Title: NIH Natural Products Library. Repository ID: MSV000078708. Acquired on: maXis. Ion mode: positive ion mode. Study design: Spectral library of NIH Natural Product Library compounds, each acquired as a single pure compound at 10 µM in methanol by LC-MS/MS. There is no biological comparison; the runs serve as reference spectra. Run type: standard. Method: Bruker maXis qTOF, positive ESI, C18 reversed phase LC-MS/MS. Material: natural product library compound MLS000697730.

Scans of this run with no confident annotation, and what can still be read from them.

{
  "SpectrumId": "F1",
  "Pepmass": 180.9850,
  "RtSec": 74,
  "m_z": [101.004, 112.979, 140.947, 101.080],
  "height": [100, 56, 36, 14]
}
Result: [M+H]+ of C2H4N4O2S2, probably 5-amino-1,3,4-thiadiazole-2-sulfonamide, Nc1nnc(S(N)(=O)=O)s1. Some main peaks are unassigned, so the spectrum may be mixed.

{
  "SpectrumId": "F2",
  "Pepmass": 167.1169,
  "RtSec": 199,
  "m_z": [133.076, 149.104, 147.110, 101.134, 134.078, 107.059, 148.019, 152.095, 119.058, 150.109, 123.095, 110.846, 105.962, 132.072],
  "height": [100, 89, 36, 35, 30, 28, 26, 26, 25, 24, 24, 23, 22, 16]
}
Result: Ion formula probably C9H15N2O+. Some main peaks are unassigned, so the spectrum may be mixed.

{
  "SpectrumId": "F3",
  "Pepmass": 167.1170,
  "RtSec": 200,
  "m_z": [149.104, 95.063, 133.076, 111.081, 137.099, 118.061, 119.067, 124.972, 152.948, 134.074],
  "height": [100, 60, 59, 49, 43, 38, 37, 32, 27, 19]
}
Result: Ion formula probably C9H15N2O+. A better scan would help confirm this. Some main peaks are unassigned, so the spectrum may be mixed.

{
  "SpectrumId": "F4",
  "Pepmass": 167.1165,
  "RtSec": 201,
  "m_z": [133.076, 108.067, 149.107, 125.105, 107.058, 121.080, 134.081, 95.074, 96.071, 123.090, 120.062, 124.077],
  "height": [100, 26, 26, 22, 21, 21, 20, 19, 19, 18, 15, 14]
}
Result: Ion formula probably C9H15N2O+. Confidence 0.64.
Fragment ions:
149.107: C9H13N2+ loss of H2O
133.076: C8H9N2+ loss of CH6O
124.077: C7H10NO+ loss of C2H5N

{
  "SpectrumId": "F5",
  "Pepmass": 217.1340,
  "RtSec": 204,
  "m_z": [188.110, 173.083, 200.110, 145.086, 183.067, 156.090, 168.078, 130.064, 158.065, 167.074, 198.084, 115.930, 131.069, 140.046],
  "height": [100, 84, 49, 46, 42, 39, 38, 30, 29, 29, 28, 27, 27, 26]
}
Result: Ion formula C13H17N2O+; adduct and structure open. Some main peaks are unassigned, so the spectrum may be mixed.

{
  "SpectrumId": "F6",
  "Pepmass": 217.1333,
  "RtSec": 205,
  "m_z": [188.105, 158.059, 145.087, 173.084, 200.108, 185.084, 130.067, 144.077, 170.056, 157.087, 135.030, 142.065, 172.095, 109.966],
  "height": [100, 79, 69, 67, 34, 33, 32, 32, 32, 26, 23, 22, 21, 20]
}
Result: Likely formula C13H16N2O ([M+H]+, ion C13H17N2O+). Some main peaks are unassigned, so the spectrum may be mixed.

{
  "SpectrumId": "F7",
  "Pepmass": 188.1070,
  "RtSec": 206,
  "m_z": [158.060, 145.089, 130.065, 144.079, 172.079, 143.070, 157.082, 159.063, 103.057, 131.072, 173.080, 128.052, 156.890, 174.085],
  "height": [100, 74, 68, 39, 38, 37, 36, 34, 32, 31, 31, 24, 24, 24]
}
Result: Likely formula C12H13NO ([M+H]+, ion C12H14NO+). Some main peaks are unassigned, so the spectrum may be mixed.

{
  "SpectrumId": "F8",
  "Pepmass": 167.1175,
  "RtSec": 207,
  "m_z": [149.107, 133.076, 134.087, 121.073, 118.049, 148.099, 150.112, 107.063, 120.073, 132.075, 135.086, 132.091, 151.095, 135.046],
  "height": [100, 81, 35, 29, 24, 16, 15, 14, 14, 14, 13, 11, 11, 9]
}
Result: Likely formula C9H14N2O ([M+H]+, ion C9H15N2O+). Confidence 0.89.
Ranked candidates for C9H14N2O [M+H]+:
2-ethyl-5,6,7,8-tetrahydroimidazo[1,2-a]pyridin-8-ol, CCc1cn2c(n1)C(O)CCC2, p=0.07
Cc1cc(C)c(N)c(CO)c1N (in silico), p=0.04
other, p=0.89
Fragment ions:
149.107: C9H13N2+ loss of H2O
133.076: C8H9N2+ loss of CH6O
